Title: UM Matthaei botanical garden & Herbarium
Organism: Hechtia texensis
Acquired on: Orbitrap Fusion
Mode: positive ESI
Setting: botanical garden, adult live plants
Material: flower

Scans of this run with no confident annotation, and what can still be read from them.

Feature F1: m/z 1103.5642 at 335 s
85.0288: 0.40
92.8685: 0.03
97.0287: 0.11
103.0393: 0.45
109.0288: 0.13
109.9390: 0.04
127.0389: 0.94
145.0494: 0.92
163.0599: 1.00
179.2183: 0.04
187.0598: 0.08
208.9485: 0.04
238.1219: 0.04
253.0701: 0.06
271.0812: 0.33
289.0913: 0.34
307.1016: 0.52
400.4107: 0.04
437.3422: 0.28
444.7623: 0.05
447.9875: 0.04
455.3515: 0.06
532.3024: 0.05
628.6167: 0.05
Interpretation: Likely formula C54H86O23 ([M+H]+, ion C54H87O23+). Class: Prenol lipids. Confidence 0.84.
Peak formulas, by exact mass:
- 85.0288 C4H5O2+
- 97.0287 C5H5O2+
- 103.0393 C4H7O3+
- 109.0288 C6H5O2+
- 145.0494 C6H9O4+
- 163.0599 C6H11O5+
- 187.0598 C8H11O5+
- 253.0701 C12H13O6+
- 271.0812 C12H15O7+
- 289.0913 C12H17O8+
- 307.1016 C12H19O9+
- 437.3422 C30H45O2+
- 455.3515 C30H47O3+

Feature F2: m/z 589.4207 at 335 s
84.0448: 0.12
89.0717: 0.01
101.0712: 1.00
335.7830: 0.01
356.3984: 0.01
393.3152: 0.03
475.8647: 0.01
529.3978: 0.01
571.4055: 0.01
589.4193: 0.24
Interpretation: Ranked ion formulas (unconfirmed): C34H57N2O6+, score 0.58. If C34H57N2O6+: peaks explained: 101.0712 C4H9N2O+, 84.0448 C4H6NO+. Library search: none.

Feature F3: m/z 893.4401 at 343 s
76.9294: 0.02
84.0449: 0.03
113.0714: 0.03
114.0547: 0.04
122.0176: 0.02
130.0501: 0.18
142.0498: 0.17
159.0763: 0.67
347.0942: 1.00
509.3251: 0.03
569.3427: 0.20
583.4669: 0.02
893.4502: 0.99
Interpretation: Tentative composition C44H68NaO17+. What was isolated is the M+2 isotope of that ion. Confidence 0.66.

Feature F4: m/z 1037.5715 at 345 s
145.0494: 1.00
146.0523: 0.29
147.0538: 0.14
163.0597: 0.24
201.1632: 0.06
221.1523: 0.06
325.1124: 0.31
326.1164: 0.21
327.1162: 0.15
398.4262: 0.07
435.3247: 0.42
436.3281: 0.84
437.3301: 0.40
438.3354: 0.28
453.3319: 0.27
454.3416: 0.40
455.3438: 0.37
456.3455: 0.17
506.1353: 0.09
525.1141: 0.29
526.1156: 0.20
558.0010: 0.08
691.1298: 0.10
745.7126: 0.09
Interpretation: Tentative composition C50H86NO21+. What was isolated is the M+1 isotope of that ion. Confidence 0.69.

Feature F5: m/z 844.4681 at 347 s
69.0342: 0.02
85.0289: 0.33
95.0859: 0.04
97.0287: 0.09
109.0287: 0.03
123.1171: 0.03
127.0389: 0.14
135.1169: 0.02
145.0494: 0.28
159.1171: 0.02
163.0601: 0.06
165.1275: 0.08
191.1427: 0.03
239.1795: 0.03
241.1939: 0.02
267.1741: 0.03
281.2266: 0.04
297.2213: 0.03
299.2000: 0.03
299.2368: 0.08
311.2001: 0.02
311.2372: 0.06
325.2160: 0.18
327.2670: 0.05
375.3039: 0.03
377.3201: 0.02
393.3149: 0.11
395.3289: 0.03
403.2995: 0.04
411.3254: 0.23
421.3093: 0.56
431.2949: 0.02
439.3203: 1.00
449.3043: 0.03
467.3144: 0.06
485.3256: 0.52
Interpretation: [M+NH4]+ of C42H66O16; a weak lead is CC1CCC2(C(=O)OC3OC(COC4OC(CO)C(O)C(O)C4O)C(O)C(O)C3O)CCC3(C)C(=CCC4C5(C)CCC(O)C(C)(C(=O)O)C5CCC43C)C2C1(C)O or something close to it. Confidence 0.50.
Peak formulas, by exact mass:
- 85.0289 C4H5O2+
- 95.0859 C7H11+
- 97.0287 C5H5O2+
- 145.0494 C6H9O4+
- 163.0601 C6H11O5+
- 165.1275 C11H17O+
- 299.2368 C21H31O+
- 311.2372 C22H31O+
- 325.2160 C22H29O2+
- 327.2670 C23H35O+
- 393.3149 C28H41O+
- 411.3254 C28H43O2+
- 421.3093 C29H41O2+
- 439.3203 C29H43O3+
- 467.3144 C30H43O4+
- 485.3256 C30H45O5+

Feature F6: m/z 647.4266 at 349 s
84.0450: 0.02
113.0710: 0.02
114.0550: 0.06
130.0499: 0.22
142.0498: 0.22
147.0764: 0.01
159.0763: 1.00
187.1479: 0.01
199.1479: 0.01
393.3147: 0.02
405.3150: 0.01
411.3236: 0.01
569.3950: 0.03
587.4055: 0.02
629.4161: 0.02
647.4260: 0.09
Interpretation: Tentative composition C36H59N2O8+. Confidence 0.88.
Peak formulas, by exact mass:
- 114.0550 C5H8NO2+
- 130.0499 C5H8NO3+
- 142.0498 C6H8NO3+
- 159.0763 C6H11N2O3+
- 647.4260 precursor

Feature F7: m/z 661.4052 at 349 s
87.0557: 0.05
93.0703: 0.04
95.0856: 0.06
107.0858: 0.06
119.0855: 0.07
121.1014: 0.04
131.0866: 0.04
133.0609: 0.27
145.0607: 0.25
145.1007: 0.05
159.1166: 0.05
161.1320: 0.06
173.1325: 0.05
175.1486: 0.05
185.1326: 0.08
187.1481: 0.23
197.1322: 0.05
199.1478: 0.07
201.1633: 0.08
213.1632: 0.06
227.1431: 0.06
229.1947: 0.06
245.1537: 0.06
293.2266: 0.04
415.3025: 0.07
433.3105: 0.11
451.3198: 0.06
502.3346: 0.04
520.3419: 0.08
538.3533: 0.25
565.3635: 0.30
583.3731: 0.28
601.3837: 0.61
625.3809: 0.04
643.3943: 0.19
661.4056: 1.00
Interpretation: Precursor loses H2O to 643.3943, C2H4O2 to 601.3837. By mass alone: 173.1325 C13H17+, 161.1320 C12H17+, 159.1166 C12H15+, 145.1007 C11H13+, 145.0607 C5H9N2O3+, 121.1014 C9H13+, 119.0855 C9H11+, 107.0858 C8H11+, 95.0856 C7H11+, 93.0703 C7H9+, 87.0557 C3H7N2O+. Ranked ion formulas (unconfirmed): C36H57N2O9+, score 0.46. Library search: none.

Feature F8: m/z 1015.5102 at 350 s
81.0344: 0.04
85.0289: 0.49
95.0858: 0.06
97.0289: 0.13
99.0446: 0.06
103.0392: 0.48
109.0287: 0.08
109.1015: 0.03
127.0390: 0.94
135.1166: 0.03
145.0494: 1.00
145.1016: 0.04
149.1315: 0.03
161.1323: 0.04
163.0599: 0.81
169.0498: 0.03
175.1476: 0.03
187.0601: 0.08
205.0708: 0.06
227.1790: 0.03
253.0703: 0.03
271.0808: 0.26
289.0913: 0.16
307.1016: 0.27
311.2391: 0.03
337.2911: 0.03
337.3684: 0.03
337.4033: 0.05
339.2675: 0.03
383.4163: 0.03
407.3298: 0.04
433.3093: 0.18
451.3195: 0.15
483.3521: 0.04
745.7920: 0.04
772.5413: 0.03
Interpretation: Tentative composition C50H79O21+. Confidence 0.64.
Peak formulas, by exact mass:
- 81.0344 C5H5O+
- 85.0289 C4H5O2+
- 95.0858 C7H11+
- 97.0289 C5H5O2+
- 99.0446 C5H7O2+
- 103.0392 C4H7O3+
- 109.0287 C6H5O2+
- 145.0494 C6H9O4+
- 163.0599 C6H11O5+
- 187.0601 C8H11O5+
- 205.0708 C8H13O6+
- 271.0808 C12H15O7+
- 289.0913 C12H17O8+
- 307.1016 C12H19O9+
- 407.3298 C29H43O+
- 433.3093 C30H41O2+
- 451.3195 C30H43O3+
